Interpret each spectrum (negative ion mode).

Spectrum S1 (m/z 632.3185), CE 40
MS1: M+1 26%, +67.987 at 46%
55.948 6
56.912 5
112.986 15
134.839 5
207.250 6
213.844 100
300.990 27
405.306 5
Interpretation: Ion formula C28H52NNaO11P-; adduct and structure open. Another ion of the same compound would help confirm this. Some main peaks are unassigned, so the spectrum may be mixed. RT = 8.9 min

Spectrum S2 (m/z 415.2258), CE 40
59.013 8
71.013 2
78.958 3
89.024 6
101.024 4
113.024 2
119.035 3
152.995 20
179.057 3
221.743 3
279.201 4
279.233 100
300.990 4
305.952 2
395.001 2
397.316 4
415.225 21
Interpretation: Best ion formula, uncertain: C21H36O6P-. Another ion of the same compound would help confirm this. The spectrum may be mixed. RT = 9.2 min

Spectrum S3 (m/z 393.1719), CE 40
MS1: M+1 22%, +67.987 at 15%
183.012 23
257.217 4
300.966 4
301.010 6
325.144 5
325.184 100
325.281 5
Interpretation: Best ion formula, uncertain: C19H30NaO5S-. Another ion of the same compound would help confirm this. RT = 9.0 min

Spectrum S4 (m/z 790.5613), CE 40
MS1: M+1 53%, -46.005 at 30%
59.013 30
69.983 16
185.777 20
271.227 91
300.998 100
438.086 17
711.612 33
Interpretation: Best ion formula, uncertain: C42H81NO10P-. RT = 9.2 min

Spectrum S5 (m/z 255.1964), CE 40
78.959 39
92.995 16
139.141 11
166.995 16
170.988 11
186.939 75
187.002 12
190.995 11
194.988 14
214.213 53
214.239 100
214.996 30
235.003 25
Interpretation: Best ion formula, uncertain: C15H27O3-. The spectrum may be mixed. RT = 9.1 min

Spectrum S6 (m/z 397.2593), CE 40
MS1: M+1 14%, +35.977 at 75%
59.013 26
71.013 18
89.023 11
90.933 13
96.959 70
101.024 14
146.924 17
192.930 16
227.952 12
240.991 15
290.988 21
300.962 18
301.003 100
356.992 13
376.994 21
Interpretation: Best ion formula, uncertain: C22H37O6-. This scan alone may not settle the call. RT = 9.0 min

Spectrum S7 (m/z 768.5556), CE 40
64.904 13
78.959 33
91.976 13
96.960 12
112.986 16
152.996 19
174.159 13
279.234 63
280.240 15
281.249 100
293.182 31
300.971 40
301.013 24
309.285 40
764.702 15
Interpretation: Ion formula C43H79NO8P-; adduct and structure open. The spectrum may be mixed. RT = 9.1 min

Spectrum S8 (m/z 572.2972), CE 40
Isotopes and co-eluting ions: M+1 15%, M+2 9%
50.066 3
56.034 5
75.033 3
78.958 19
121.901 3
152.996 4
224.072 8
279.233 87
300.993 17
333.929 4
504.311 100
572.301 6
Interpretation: Best ion formula, uncertain: C26H48NNaO9P-. Another ion of the same compound would help confirm this. RT = 9.2 min

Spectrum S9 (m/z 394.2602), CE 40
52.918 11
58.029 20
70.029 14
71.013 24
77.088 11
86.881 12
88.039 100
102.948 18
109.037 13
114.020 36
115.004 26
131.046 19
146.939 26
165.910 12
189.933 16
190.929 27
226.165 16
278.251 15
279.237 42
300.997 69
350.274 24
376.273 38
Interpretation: C22H36NO5-; most likely C22H37NO5 as [M-H]-. No structure assigned. The spectrum may be mixed. RT = 8.8 min

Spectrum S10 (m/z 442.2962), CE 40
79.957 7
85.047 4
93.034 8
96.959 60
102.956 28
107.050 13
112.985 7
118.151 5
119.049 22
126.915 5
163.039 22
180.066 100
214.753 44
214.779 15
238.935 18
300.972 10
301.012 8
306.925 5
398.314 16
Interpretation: A weak lead: FA 18:2 amide of tyrosine, C27H41NO4, [M-H]-. The spectrum may be mixed. RT = 8.8 min

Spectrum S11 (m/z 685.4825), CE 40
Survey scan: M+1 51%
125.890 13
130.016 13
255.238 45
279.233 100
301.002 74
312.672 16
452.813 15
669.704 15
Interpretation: Best ion formula, uncertain: C38H70O8P-. Some main peaks are unassigned, so the spectrum may be mixed. RT = 9.2 min

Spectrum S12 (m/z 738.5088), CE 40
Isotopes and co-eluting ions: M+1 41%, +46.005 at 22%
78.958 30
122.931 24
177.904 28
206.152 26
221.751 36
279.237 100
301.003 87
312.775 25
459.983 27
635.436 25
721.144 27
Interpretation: Best ion formula, uncertain: C41H73NO8P-. Some main peaks are unassigned, so the spectrum may be mixed. RT = 8.9 min

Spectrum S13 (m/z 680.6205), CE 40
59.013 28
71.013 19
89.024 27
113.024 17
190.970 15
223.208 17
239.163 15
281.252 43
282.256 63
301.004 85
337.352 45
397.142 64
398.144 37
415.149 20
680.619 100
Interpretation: Best ion formula, uncertain: C42H82NO5-. The spectrum may be mixed. RT = 9.2 min

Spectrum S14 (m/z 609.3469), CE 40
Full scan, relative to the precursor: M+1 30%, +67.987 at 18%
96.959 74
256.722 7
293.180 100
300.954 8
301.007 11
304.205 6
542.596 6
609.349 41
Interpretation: Ranked ion formulas (unconfirmed): C27H54N4O7PS- (84% of fragment height). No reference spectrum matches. RT = 9.1 min

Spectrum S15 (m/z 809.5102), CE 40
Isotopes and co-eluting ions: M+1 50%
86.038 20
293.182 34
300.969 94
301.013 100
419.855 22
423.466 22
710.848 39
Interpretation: Best ion formula, uncertain: C41H76O13P-. What was isolated is the M+2 isotope of that ion. RT = 9.0 min

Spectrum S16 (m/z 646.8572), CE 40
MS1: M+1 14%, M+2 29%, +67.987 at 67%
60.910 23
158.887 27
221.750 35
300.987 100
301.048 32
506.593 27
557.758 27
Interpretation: Likely inorganic or metal-containing ion. (p = 0.65). RT = 8.8 min

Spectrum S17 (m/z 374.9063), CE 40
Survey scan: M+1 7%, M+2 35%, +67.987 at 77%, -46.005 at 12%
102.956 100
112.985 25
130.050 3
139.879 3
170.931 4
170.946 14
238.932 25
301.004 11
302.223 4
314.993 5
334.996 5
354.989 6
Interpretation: Probably not a sample metabolite as such: salt cluster ion, C5H5O10ClNa5-. This scan alone may not settle the call. (p = 0.95). RT = 8.8 min

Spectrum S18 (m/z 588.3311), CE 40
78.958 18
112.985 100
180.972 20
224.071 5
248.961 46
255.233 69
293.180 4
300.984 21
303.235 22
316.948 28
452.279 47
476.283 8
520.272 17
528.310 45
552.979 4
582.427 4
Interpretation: Best ion formula, uncertain: C29H51NO9P-. This spectrum alone may not be enough to confirm it. The spectrum may be mixed. RT = 9.1 min

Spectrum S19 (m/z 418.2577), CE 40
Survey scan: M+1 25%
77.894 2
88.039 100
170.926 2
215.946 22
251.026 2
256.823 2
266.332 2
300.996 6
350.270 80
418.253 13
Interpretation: Best ion formula, uncertain: C22H37NNaO5-. Another ion of the same compound would help confirm this. RT = 9.2 min

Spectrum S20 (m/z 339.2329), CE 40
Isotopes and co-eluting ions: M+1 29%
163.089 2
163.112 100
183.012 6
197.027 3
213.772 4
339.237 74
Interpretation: Ranked ion formulas (unconfirmed): C23H31O2- (52% of fragment height). The first would be C23H32O2 as [M-H]-. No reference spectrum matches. RT = 9.3 min

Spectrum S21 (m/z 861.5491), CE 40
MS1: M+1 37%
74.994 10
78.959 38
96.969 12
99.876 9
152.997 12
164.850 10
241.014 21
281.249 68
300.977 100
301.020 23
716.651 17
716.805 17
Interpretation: Best ion formula, uncertain: C45H82O13P-. RT = 9.2 min

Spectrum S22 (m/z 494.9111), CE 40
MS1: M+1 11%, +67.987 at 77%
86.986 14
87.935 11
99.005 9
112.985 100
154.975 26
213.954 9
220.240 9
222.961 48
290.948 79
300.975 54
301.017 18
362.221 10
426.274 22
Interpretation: Likely inorganic or metal-containing ion. (p = 0.80). RT = 8.9 min

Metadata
Organism: Triticum aestivum
MS platform: Thermo Q Exactive HF-X Orbitrap
Material: grain
Method: negative polarity, C18
Extract: 80% methanol
Strain: Zhoumai 22
Run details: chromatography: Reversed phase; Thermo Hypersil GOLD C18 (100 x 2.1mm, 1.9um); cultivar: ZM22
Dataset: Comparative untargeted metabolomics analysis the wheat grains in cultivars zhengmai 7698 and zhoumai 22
